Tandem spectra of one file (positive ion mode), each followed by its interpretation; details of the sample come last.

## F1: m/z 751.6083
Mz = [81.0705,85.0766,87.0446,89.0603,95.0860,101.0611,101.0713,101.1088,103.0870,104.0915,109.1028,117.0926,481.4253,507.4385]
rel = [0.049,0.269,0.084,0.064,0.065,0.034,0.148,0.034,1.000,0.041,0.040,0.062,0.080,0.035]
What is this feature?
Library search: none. Formula: undetermined. Fragments with one fitting formula: 103.0870 C4H11N2O+, 101.0713 C4H9N2O+, 95.0860 C7H11+, 89.0603 C4H9O2+, 87.0446 C4H7O2+, 85.0766 C4H9N2+. Observed at 6.1 min.

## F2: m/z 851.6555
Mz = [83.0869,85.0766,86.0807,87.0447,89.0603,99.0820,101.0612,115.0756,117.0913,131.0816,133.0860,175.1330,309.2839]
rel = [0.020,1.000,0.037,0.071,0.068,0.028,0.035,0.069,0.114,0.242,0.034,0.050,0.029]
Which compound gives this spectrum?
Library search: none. Formula: undetermined. Fragments with one fitting formula: 131.0816 C5H11N2O2+, 117.0913 C6H13O2+, 115.0756 C6H11O2+, 89.0603 C4H9O2+, 87.0447 C4H7O2+, 85.0766 C4H9N2+. Observed at 6.5 min.

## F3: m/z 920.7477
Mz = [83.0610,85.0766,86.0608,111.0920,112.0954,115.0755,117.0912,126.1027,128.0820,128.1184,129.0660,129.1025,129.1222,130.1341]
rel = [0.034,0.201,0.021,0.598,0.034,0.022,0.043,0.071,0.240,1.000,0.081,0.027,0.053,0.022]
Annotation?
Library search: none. Formula: undetermined. Fragments with one fitting formula: 129.0660 C5H9N2O2+, 128.1184 C6H14N3+, 128.0820 C5H10N3O+, 126.1027 C6H12N3+, 111.0920 C6H11N2+, 85.0766 C4H9N2+. Observed at 6.8 min.

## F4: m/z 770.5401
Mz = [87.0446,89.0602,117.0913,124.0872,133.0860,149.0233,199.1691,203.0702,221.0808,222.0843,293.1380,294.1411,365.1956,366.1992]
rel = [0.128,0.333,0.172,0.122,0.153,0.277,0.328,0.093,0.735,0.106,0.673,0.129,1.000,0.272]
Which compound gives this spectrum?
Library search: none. Formula: undetermined. Fragments with one fitting formula: 117.0913 C6H13O2+, 89.0602 C4H9O2+, 87.0446 C4H7O2+. Commonly read as 89.0602 (polyethylene glycol unit), though other structures fit. Observed at 6.1 min.

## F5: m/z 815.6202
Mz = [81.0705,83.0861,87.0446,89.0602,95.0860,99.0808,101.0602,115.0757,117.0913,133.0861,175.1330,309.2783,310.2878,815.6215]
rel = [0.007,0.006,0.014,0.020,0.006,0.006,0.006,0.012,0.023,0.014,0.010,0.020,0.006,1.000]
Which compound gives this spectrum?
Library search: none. Formula: undetermined. Fragments with one fitting formula: 117.0913 C6H13O2+, 115.0757 C6H11O2+, 101.0602 C5H9O2+, 99.0808 C6H11O+, 95.0860 C7H11+, 89.0602 C4H9O2+, 87.0446 C4H7O2+, 83.0861 C6H11+, 81.0705 C6H9+. Commonly read as 89.0602 (polyethylene glycol unit), though other structures fit. Observed at 6.8 min.

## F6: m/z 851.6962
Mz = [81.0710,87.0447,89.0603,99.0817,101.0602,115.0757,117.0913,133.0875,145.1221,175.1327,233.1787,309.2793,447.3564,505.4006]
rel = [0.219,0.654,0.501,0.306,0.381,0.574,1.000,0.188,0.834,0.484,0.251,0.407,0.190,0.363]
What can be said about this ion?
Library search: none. Formula: undetermined. Fragments with one fitting formula: 117.0913 C6H13O2+, 115.0757 C6H11O2+, 101.0602 C5H9O2+, 89.0603 C4H9O2+, 87.0447 C4H7O2+. Commonly read as 89.0603 (polyethylene glycol unit), though other structures fit. Observed at 6.8 min.

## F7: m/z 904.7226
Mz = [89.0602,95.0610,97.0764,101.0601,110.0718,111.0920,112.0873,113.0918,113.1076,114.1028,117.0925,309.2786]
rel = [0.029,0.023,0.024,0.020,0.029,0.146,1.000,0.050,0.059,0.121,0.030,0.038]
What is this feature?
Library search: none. Formula: undetermined. Fragments with one fitting formula: 113.1076 C6H13N2+, 111.0920 C6H11N2+. Observed at 6.8 min.

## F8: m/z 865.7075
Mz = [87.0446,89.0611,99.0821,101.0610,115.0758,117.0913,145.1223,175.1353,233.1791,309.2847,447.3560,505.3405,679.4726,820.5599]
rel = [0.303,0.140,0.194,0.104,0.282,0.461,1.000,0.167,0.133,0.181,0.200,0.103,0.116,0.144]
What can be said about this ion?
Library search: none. Formula: undetermined. Fragments with one fitting formula: 117.0913 C6H13O2+, 115.0758 C6H11O2+, 87.0446 C4H7O2+. Observed at 7.4 min.

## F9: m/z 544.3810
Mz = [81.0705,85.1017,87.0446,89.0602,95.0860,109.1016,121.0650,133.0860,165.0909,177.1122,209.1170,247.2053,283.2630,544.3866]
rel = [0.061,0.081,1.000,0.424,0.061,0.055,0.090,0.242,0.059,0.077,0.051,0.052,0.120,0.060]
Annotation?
Ion C29H54NO8+, likely [M+NH4]+ of C29H50O8; structure open. Observed at 5.6 min.
Possible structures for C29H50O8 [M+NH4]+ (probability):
- CCCCCCCCCc1ccc(OCCOCCOCCOCCOCCOCCOC(C)=O)cc1, p=52%
- CCCCCCCCCc1ccc(OCCOCCOCCOCCOCCOCCCC(=O)O)cc1, p=6%
- CCCCCCCCCc1ccc(OCCOCCOCCOCCOCCOCCOCC=O)cc1, p=4%
- CCCCCCCCCc1ccc(OCCOCCOCCOCCOCCOCCC(=O)OC)cc1, p=3%
- other, p=35%
Peak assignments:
- 81.0705: C6H9+
- 85.1017: C6H13+
- 87.0446: C4H7O2+
- 95.0860: C7H11+
- 109.1016: C8H13+
- 121.0650: C8H9O+
- 165.0909: C10H13O2+
- 209.1170: C12H17O3+
- 247.2053: C17H27O+
- 283.2630: C18H35O2+
- 544.3866: precursor

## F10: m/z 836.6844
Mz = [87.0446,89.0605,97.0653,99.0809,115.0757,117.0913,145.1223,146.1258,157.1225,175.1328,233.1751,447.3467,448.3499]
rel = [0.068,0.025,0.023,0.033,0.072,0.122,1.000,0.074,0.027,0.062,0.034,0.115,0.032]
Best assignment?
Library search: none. Formula: undetermined. Fragments with one fitting formula: 117.0913 C6H13O2+, 115.0757 C6H11O2+, 87.0446 C4H7O2+. Observed at 6.8 min.

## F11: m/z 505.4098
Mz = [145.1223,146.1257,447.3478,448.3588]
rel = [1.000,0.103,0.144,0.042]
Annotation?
Tentative composition C28H57O7+. Observed at 5.7 min.
Peak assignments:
- 145.1223: C8H17O2+

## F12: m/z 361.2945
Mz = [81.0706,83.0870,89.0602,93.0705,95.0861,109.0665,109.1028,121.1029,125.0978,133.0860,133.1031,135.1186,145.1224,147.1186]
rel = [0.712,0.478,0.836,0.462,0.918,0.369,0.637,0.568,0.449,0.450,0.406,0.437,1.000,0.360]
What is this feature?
Tentative composition C20H41O5+. Observed at 5.2 min.

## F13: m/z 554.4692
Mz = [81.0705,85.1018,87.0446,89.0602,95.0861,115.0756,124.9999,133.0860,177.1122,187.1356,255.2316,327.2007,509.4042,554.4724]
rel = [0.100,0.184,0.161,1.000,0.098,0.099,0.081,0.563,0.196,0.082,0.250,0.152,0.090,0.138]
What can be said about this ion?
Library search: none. Formula: undetermined. Fragments with one fitting formula: 115.0756 C6H11O2+, 95.0861 C7H11+, 89.0602 C4H9O2+, 87.0446 C4H7O2+, 85.1018 C6H13+, 81.0705 C6H9+. Commonly read as 89.0602 (polyethylene glycol unit), though other structures fit. Observed at 5.7 min.

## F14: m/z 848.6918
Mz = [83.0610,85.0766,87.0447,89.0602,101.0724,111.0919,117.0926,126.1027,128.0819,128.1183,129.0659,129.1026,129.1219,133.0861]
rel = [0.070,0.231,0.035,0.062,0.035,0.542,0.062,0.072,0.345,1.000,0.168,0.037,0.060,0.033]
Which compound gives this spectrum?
Tentative composition C49H95NNaO8+. This ion alone may not settle the call. Observed at 6.5 min.

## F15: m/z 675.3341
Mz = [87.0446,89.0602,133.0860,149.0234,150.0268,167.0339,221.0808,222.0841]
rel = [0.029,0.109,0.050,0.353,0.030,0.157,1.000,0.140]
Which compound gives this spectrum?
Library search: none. Tentative formulas, best first: C31H51N2O14+ 0.10. Fragments with one fitting formula: 89.0602 C4H9O2+. Observed at 5.3 min.

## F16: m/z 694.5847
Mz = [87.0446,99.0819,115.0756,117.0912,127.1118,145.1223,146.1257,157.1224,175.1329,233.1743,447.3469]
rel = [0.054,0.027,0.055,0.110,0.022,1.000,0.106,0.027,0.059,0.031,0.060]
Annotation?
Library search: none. Tentative formulas, best first: C37H81N3O6P+ 0.12. Fragments with one fitting formula: 117.0912 C6H13O2+, 115.0756 C6H11O2+, 87.0446 C4H7O2+. Observed at 6.1 min.

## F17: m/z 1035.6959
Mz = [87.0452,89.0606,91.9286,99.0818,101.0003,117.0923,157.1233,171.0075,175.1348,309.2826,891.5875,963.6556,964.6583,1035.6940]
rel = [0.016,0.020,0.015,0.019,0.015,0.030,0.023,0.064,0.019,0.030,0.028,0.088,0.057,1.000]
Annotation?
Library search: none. Formula: undetermined. Fragments with one fitting formula: 157.1233 C9H17O2+, 89.0606 C4H9O2+. Commonly read as 89.0606 (polyethylene glycol unit), though other structures fit. Observed at 7.5 min.

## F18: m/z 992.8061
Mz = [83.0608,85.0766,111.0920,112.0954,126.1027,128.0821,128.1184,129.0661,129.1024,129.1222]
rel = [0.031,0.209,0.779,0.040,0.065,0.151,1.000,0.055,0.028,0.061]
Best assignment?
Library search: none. Formula: undetermined. Fragments with one fitting formula: 129.0661 C5H9N2O2+, 128.1184 C6H14N3+, 126.1027 C6H12N3+, 111.0920 C6H11N2+, 85.0766 C4H9N2+. Observed at 7.3 min.

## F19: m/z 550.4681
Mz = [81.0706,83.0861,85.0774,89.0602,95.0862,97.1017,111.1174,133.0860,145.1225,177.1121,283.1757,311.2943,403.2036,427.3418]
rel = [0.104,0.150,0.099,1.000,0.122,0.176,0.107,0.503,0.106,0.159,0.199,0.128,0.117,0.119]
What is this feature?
Tentatively CCCCCCCCC=CCCCCCCCCOCCOCCOCCOCCOCCOCCO or a related isomer (C30H60O7, [M+NH4]+). Observed at 6.0 min.
Possible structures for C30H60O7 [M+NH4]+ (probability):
- CCCCCCCCC=CCCCCCCCCOCCOCCOCCOCCOCCOCCO, p=54%
- other, p=46%
Peak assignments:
- 81.0706: C6H9+
- 83.0861: C6H11+
- 95.0862: C7H11+
- 97.1017: C7H13+
- 111.1174: C8H15+
- 145.1225: C8H17O2+
- 283.1757: C12H27O7+

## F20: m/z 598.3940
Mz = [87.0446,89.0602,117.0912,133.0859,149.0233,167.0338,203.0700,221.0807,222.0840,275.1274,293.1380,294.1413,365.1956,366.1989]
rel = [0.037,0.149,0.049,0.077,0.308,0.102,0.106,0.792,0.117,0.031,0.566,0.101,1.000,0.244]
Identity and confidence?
Tentative composition C30H57NNaO9+. This ion alone may not settle the call. Observed at 5.8 min.
Peak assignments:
- 89.0602: C4H9O2+
- 117.0912: C6H13O2+
- 149.0233: C8H5O3+
- 167.0338: C8H7O4+
- 203.0700: C12H11O3+
- 221.0807: C12H13O4+
- 293.1380: C16H21O5+
- 365.1956: C18H30NaO6+

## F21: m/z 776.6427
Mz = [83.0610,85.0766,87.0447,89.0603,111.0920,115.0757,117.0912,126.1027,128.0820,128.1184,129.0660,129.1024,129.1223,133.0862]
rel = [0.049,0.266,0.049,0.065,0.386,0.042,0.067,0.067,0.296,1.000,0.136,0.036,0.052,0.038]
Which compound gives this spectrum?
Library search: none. Formula: undetermined. Fragments with one fitting formula: 129.0660 C5H9N2O2+, 128.1184 C6H14N3+, 126.1027 C6H12N3+, 117.0912 C6H13O2+, 111.0920 C6H11N2+, 89.0603 C4H9O2+, 85.0766 C4H9N2+. Observed at 6.2 min.

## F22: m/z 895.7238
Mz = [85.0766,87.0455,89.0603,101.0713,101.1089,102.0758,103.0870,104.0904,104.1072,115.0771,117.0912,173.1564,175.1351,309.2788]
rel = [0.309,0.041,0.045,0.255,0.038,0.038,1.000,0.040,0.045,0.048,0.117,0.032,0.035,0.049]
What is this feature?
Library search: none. Formula: undetermined. Fragments with one fitting formula: 117.0912 C6H13O2+, 103.0870 C4H11N2O+, 101.0713 C4H9N2O+, 85.0766 C4H9N2+. Observed at 6.8 min.

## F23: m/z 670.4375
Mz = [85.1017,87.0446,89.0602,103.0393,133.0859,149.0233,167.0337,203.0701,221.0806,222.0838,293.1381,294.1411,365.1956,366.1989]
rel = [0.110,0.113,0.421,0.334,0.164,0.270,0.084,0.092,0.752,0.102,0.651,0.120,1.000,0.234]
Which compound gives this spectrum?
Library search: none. Formula: undetermined. Fragments with one fitting formula: 103.0393 C4H7O3+, 89.0602 C4H9O2+, 87.0446 C4H7O2+, 85.1017 C6H13+. Commonly read as 89.0602 (polyethylene glycol unit), though other structures fit. Observed at 5.9 min.

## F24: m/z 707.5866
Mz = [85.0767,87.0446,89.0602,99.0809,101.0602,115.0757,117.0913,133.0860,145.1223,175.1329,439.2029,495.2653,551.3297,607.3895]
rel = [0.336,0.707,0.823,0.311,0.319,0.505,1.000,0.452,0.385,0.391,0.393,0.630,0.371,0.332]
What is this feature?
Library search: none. Formula: undetermined. Fragments with one fitting formula: 117.0913 C6H13O2+, 115.0757 C6H11O2+, 101.0602 C5H9O2+, 99.0809 C6H11O+, 89.0602 C4H9O2+, 87.0446 C4H7O2+, 85.0767 C4H9N2+. Commonly read as 89.0602 (polyethylene glycol unit), though other structures fit. Observed at 6.2 min.

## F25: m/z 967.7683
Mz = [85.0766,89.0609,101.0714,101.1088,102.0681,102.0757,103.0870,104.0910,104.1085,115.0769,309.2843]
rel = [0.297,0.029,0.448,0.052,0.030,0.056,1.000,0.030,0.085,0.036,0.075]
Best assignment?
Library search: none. Formula: undetermined. Fragments with one fitting formula: 103.0870 C4H11N2O+, 101.0714 C4H9N2O+, 85.0766 C4H9N2+. Observed at 7.3 min.

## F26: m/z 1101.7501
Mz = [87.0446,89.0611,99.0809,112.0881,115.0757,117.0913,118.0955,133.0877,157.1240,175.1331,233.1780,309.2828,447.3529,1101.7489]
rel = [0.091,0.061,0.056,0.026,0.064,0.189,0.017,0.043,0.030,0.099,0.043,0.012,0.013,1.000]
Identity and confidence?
Tentatively CCCCCCCCCCCCCCCCOCCOCCOCCOCCOCCOCCOCCOCCOCCOCCOCCOCCOCCOCCOCCOCCOCCOCCOCCO or a related isomer (C54H110O20, [M+Na]+). This ion alone may not settle the call. Observed at 5.9 min.
Peak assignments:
- 87.0446: C4H7O2+
- 99.0809: C6H11O+
- 115.0757: C6H11O2+
- 117.0913: C6H13O2+
- 175.1331: C9H19O3+
- 1101.7489: precursor

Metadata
Listed for the study as a whole: Homo sapiens, environmental samples
Mass spectrometer: Orbitrap (Q-Exactive)
Study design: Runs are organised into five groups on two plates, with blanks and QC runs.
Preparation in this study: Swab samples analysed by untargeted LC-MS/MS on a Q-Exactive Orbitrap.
Sample: material: swab
Accession: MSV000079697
